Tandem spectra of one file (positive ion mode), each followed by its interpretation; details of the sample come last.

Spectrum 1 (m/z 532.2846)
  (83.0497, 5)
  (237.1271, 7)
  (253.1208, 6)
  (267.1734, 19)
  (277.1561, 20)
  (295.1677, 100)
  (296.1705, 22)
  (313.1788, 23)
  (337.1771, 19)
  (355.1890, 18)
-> Ion C29H42NO8+, likely [M+NH4]+ of C29H38O8; structure open. A better scan would help confirm this. Elutes at 8.8 min.
Peak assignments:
83.0497 C5H7O+
237.1271 C17H17O+
253.1208 C17H17O2+
267.1734 C19H23O+
277.1561 C20H21O+
295.1677 C20H23O2+
313.1788 C20H25O3+
337.1771 C22H25O3+
355.1890 C22H27O4+

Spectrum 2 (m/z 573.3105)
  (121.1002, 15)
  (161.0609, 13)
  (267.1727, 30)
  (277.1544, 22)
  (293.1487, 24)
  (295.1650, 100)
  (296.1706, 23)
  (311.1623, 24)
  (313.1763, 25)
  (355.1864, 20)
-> Best ion formula, uncertain: C31H45N2O8+. Another ion of the same compound would help confirm this. Elutes at 8.8 min.
Peak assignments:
121.1002 C9H13+
161.0609 C10H9O2+
277.1544 C15H21N2O3+
293.1487 C15H21N2O4+
295.1650 C15H23N2O4+

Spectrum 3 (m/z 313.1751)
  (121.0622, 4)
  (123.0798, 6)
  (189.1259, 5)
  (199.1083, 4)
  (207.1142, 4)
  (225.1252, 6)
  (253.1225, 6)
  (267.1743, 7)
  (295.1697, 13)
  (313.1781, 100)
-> Not annotated. Elutes at 9.7 min.

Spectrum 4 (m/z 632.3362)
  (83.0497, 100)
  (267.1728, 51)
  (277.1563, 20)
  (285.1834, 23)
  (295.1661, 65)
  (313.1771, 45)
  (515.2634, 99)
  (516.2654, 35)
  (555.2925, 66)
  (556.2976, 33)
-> Best ion formula, uncertain: C34H50NO10+. A better scan would help confirm this. Elutes at 9.7 min.
Peak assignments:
83.0497 C5H7O+
267.1728 C19H23O+
277.1563 C20H21O+
285.1834 C19H25O2+
295.1661 C20H23O2+
313.1771 C20H25O3+
515.2634 C29H39O8+
555.2925 C32H43O8+ (C2H7NO2 lost)

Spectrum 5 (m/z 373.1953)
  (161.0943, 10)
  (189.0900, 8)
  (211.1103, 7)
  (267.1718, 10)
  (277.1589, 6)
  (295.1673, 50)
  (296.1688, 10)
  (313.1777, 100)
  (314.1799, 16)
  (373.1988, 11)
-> Ion C22H29O5+, likely [M+H]+ of C22H28O5; structure open. Elutes at 9.9 min.
Peak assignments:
161.0943 C11H13O+
189.0900 C12H13O2+
211.1103 C15H15O+
267.1718 C19H23O+
277.1589 C20H21O+ (C2H8O4 lost)
295.1673 C20H23O2+ (C2H6O3 lost)
313.1777 C20H25O3+ (C2H4O2 lost)
373.1988 C22H29O5+ (precursor)

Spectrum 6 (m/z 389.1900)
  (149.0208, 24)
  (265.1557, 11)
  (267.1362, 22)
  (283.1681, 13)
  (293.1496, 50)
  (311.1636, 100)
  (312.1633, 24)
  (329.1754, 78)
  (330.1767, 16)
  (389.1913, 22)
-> Ion C22H29O6+, likely [M+H]+ of C22H28O6; structure open. Elutes at 10.3 min.
Peak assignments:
265.1557 C19H21O+
267.1362 C18H19O2+
283.1681 C19H23O2+
293.1496 C20H21O2+ (C2H8O4 lost)
311.1636 C20H23O3+ (C2H6O3 lost)
329.1754 C20H25O4+ (C2H4O2 lost)
389.1913 C22H29O6+ (precursor)

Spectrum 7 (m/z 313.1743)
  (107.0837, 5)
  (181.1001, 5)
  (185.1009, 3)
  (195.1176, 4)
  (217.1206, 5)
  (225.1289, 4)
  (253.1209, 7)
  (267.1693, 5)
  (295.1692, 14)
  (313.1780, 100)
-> Losses from the precursor: CH2O2 to 267.1693. Elutes at 10.3 min.

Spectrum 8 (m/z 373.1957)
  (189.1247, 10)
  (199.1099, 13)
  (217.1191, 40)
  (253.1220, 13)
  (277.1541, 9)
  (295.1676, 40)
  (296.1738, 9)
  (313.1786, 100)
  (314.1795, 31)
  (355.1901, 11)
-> Best ion formula, uncertain: C22H29O5+. Elutes at 10.5 min.
Peak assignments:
199.1099 C14H15O+
253.1220 C17H17O2+
295.1676 C20H23O2+ (C2H6O3 lost)
313.1786 C20H25O3+ (C2H4O2 lost)
355.1901 C22H27O4+ (H2O lost)

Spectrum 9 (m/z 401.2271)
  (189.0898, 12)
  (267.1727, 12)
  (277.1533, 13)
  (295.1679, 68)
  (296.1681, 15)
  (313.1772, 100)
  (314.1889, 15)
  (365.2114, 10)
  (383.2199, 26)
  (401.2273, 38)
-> Formula candidates: C19H33N2O7+, score 0.73. Top candidate: [M+H]+ of C19H32N2O7. If C19H33N2O7+: main product ions: 383.2199 C19H31N2O6+, 313.1772 C15H25N2O5+, 296.1681 C12H26NO7+, 295.1679 C15H23N2O4+, 267.1727 C14H23N2O3+, 189.0898 C12H13O2+. Elutes at 10.9 min.

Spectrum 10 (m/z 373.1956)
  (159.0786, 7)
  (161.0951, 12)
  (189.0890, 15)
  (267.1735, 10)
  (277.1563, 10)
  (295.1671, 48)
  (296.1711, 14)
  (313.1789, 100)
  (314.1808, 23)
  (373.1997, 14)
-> Ion C22H29O5+, likely [M+H]+ of C22H28O5; structure open. Elutes at 10.9 min.
Peak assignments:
159.0786 C11H11O+
161.0951 C11H13O+
189.0890 C12H13O2+
267.1735 C19H23O+
277.1563 C20H21O+ (C2H8O4 lost)
295.1671 C20H23O2+ (C2H6O3 lost)
313.1789 C20H25O3+ (C2H4O2 lost)
373.1997 C22H29O5+ (precursor)

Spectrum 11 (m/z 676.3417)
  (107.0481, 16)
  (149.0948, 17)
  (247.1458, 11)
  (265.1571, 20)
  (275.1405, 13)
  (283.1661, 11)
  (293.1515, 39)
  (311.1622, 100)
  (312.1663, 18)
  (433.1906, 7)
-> Ion C39H50NO9+, likely [M+NH4]+ of C39H46O9; structure open. Likely class: Prenol lipids. A better scan would help confirm this. Elutes at 11.5 min.
Peak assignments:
107.0481 C7H7O+
149.0948 C10H13O+
247.1458 C19H19+
265.1571 C19H21O+
275.1405 C20H19O+
283.1661 C19H23O2+
293.1515 C20H21O2+
311.1622 C20H23O3+

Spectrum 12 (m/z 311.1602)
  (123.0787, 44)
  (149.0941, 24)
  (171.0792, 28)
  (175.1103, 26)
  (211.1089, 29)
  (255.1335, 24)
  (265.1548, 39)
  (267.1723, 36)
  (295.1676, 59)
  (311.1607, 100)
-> Losses from the precursor: CO2 to 267.1723, CH2O2 to 265.1548. Elutes at 12.0 min.

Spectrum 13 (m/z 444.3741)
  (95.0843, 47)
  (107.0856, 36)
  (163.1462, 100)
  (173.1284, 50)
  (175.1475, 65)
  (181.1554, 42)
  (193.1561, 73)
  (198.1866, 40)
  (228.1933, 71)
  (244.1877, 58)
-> No annotation. Elutes at 12.0 min.

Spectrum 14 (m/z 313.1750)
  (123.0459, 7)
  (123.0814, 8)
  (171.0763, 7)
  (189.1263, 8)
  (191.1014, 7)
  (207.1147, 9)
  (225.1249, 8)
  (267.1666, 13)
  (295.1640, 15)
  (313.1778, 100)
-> Formula candidates: C15H25N2O5+, score 0.77. Top candidate: [M+H]+ of C15H24N2O5. If C15H25N2O5+: assigned ions: 295.1640 C15H23N2O4+, 267.1666 C14H23N2O3+, 225.1249 C11H17N2O3+, 207.1147 C11H15N2O2+, 191.1014 C7H15N2O4+, 189.1263 C13H17O+, 171.0763 C7H11N2O3+, 123.0814 C8H11O+. Losses from the precursor: H2O to 295.1640, CH2O2 to 267.1666. Elutes at 12.3 min.

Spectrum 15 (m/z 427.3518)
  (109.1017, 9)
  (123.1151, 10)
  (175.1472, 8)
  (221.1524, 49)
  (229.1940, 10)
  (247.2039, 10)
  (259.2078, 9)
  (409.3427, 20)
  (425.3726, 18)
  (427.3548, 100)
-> Best ion formula, uncertain: C29H47O2+. A better scan would help confirm this. Elutes at 12.7 min.
Peak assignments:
109.1017 C8H13+
123.1151 C9H15+
175.1472 C13H19+
221.1524 C14H21O2+
229.1940 C17H25+
247.2039 C17H27O+
259.2078 C18H27O+
409.3427 C29H45O+ (H2O lost)
427.3548 C29H47O2+ (precursor)

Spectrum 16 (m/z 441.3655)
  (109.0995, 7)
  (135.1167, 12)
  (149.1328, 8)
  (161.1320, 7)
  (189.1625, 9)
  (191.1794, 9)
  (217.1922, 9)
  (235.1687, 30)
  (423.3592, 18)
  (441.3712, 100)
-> Formula candidates: C25H49N2O4+, score 0.32. Small ions: 149.1328 C11H17+. Elutes at 13.5 min.

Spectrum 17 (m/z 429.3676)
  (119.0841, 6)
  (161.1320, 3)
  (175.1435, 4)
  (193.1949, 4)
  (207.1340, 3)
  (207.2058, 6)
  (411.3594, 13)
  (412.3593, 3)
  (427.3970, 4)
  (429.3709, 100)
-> Best ion formula, uncertain: C29H49O2+. A better scan would help confirm this. Elutes at 13.7 min.

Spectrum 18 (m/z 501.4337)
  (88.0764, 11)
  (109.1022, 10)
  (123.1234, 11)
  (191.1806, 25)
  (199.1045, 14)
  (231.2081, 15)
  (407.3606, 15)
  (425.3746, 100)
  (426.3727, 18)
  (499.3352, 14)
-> Small ions: 109.1022 C8H13+, 88.0764 C4H10NO+. Elutes at 14.5 min.

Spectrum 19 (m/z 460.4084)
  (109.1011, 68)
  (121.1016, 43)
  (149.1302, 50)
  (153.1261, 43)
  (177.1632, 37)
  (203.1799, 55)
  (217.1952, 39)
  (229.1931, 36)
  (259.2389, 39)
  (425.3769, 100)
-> Best ion formula, uncertain: C30H52NO2+. What was isolated is the M+2 isotope of that ion. Elutes at 14.6 min.

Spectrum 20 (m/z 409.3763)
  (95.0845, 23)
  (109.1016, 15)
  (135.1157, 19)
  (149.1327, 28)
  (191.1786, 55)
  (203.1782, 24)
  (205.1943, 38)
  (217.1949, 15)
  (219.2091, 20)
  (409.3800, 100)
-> The ion at 205.1943 would be the monomer if this is a proton-bound dimer. Formula candidates: C25H49N2O2+, score 0.20. Small ions: 149.1327 C11H17+, 109.1016 C8H13+. Elutes at 15.0 min.

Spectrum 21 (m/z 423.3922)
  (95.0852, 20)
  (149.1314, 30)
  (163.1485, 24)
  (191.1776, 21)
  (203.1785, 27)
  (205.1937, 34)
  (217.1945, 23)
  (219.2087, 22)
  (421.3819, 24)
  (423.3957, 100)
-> Formula candidates: C26H51N2O2+, score 0.27. Small ions: 163.1485 C12H19+. Elutes at 15.5 min.

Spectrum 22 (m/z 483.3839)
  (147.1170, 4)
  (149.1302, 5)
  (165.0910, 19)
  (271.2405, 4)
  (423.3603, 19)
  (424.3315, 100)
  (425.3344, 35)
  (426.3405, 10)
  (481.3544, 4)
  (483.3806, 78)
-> Best ion formula, uncertain: C32H51O3+. A better scan would help confirm this. Elutes at 15.7 min.
Ranked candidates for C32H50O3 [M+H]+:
CC(C)(C)C(Cc1ccc(O)cc1)(OC(Cc1ccc(O)cc1)(C(C)(C)C)C(C)(C)C)C(C)(C)C 0.07
C=CC(=O)OCCCCCCOc1ccc(C2CCC(C3CCC(CCCCC)CC3)CC2)cc1 0.03
CC(=O)OC1CCC2(C)C3=C(CCC2C1(C)C)C1(C)CCC(C(C)CCC=C(C)C)C1(C)CC3=O 0.03
CC(=O)OC1CCC2C(=CC(=O)C3C2(C)CCC2(C)C(C(C)CCC=C(C)C)CCC32C)C1(C)C 0.03
other 0.84
Peak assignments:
165.0910 C10H13O2+
423.3603 C30H47O+ (C2H4O2 lost)
483.3806 C32H51O3+ (precursor)

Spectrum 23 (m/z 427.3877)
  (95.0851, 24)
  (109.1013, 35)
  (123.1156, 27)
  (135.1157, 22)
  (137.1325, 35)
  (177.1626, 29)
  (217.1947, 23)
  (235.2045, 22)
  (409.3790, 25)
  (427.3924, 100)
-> Ion C30H51O+, likely [M+H]+ of C30H50O; structure open. A better scan would help confirm this. Elutes at 15.7 min.
Peak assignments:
95.0851 C7H11+
109.1013 C8H13+
123.1156 C9H15+
135.1157 C10H15+
137.1325 C10H17+
177.1626 C13H21+
217.1947 C16H25+
235.2045 C16H27O+
409.3790 C30H49+ (H2O lost)
427.3924 C30H51O+ (precursor)

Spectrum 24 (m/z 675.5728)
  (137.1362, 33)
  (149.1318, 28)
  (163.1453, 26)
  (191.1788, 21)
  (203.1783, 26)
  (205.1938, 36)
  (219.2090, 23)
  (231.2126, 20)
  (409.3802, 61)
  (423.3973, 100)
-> Unknown. Elutes at 15.8 min.

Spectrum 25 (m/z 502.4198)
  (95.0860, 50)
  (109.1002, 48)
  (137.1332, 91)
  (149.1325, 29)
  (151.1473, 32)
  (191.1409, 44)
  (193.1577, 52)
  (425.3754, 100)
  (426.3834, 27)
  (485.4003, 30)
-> Ion C32H56NO3+, likely [M+NH4]+ of C32H52O3; structure open. A better scan would help confirm this. Elutes at 16.1 min.
Peak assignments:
95.0860 C7H11+
109.1002 C8H13+
137.1332 C10H17+
149.1325 C11H17+
151.1473 C11H19+
191.1409 C13H19O+
193.1577 C13H21O+
425.3754 C30H49O+ (C2H7NO2 lost)
485.4003 C32H53O3+ (NH3 lost)

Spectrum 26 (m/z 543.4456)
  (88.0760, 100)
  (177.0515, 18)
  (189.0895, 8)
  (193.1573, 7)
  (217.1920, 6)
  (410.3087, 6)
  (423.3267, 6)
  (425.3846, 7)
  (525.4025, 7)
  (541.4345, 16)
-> Best ion formula, uncertain: C34H59N2O3+. Another ion of the same compound would help confirm this. Elutes at 16.1 min.
Peak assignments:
88.0760 C4H10NO+
189.0895 C12H13O2+
193.1573 C13H21O+
217.1920 C11H25N2O2+

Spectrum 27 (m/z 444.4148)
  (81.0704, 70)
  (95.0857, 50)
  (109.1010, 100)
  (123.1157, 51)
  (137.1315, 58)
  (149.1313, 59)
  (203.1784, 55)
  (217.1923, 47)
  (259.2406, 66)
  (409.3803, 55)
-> Best ion formula, uncertain: C30H54NO+. A better scan would help confirm this. Elutes at 16.5 min.
Peak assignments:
81.0704 C6H9+
95.0857 C7H11+
109.1010 C8H13+
123.1157 C9H15+
137.1315 C10H17+
149.1313 C11H17+
203.1784 C15H23+
217.1923 C16H25+
259.2406 C19H31+
409.3803 C30H49+ (H2O + NH3 lost)

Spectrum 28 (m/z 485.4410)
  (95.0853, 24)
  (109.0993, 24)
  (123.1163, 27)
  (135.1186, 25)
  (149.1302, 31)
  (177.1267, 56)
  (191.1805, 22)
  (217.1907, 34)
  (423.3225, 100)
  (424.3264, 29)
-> Best ion formula, uncertain: C32H57N2O+. Another ion of the same compound would help confirm this. Much of the strong signal is not assigned to this ion. Elutes at 16.9 min.

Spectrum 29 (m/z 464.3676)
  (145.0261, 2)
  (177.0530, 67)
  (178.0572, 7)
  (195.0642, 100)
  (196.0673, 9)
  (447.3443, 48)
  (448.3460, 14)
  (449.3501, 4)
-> [M+NH4]+ of C28H46O4; a weak lead is octadecyl (E)-3-(4-hydroxy-3-methoxyphenyl)prop-2-enoate, CCCCCCCCCCCCCCCCCCOC(=O)C=Cc1ccc(O)c(OC)c1 or something close to it. Elutes at 17.0 min.
Ranked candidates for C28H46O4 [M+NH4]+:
octadecyl (E)-3-(4-hydroxy-3-methoxyphenyl)prop-2-enoate, CCCCCCCCCCCCCCCCCCOC(=O)C=Cc1ccc(O)c(OC)c1 0.23
COc1cc(C=CC(=O)OCCCCCCCCCCCCCCCC(C)C)ccc1O 0.08
other 0.69
Peak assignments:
177.0530 C10H9O3+
195.0642 C10H11O4+
447.3443 C28H47O4+ (NH3 lost)

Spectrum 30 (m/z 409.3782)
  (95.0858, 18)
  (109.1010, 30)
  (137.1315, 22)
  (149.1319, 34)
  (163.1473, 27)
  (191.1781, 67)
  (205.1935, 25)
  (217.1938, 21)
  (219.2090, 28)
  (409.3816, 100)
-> Ion formula C30H49+; adduct and structure open. A better scan would help confirm this. Elutes at 17.1 min.
Ranked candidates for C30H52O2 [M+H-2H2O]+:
Dammarenediol II, CC(C)=CCCC(C)(O)C1CCC2(C)C1CCC1C3(C)CCC(O)C(C)(C)C3CCC12C 0.13
other 0.87
Peak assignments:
95.0858 C7H11+
109.1010 C8H13+
137.1315 C10H17+
149.1319 C11H17+
163.1473 C12H19+
191.1781 C14H23+
205.1935 C15H25+
217.1938 C16H25+
219.2090 C16H27+
409.3816 C30H49+ (precursor)

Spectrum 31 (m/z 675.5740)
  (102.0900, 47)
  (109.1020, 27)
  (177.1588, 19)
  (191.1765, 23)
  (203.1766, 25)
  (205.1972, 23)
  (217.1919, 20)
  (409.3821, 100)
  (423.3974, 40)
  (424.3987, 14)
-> Small ions: 109.1020 C8H13+. Elutes at 17.1 min.

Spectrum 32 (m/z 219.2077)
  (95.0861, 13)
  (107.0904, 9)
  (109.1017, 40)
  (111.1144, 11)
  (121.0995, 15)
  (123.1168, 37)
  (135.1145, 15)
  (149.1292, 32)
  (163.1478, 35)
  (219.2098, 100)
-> Unassigned. Elutes at 17.2 min.

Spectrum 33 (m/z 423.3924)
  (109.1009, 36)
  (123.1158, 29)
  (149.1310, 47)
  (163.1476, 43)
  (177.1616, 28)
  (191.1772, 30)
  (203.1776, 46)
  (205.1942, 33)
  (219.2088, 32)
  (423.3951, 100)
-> Formula candidates: C26H51N2O2+, score 0.27. Elutes at 17.5 min.

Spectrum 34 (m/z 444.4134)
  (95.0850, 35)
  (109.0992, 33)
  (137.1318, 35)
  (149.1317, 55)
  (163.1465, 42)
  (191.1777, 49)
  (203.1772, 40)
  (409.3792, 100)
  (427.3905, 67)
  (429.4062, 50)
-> Ion C30H54NO+, likely [M+NH4]+ of C30H50O; structure open. Elutes at 17.5 min.
Ranked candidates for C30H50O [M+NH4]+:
beta-amyrin, CC1(C)CCC2(C)CCC3(C)C(=CCC4C5(C)CCC(O)C(C)(C)C5CCC43C)C2C1 0.22
CC(C)C1=C2CCC3(C)C(CCC4C5(C)CCC(O)C(C)(C)C5CCC43C)C2(C)CC1 0.04
other 0.74
Peak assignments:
95.0850 C7H11+
109.0992 C8H13+
137.1318 C10H17+
149.1317 C11H17+
163.1465 C12H19+
191.1777 C14H23+
203.1772 C15H23+
409.3792 C30H49+ (H2O + NH3 lost)
427.3905 C30H51O+ (NH3 lost)

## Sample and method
MS platform: Maxis II q-TOF
Preparation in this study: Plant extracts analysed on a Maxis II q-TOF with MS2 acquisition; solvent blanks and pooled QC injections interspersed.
Sample: run type: pooled QC
Dataset: Various plant parts
Tags: Euphorbia, LC-MS
Repository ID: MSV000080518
